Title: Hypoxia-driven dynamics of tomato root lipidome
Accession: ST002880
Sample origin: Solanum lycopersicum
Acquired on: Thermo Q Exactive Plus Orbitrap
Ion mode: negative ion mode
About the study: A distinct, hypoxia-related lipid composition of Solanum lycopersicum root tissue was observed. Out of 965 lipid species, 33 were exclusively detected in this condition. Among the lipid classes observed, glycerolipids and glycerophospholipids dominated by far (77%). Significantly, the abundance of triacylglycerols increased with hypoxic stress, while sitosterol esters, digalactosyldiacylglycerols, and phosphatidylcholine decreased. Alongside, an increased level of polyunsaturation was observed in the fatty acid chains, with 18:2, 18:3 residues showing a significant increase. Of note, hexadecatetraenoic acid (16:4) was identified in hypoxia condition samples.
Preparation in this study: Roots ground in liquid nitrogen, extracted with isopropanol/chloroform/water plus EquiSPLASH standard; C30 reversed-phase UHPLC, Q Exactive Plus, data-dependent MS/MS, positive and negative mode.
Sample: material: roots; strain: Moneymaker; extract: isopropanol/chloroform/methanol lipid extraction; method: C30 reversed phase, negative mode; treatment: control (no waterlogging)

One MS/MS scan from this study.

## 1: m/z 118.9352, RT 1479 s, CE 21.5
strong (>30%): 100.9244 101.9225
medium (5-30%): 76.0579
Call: Likely inorganic or metal-containing ion. This scan alone may not settle the call. Estimated probability 0.78. The spectrum may be mixed.
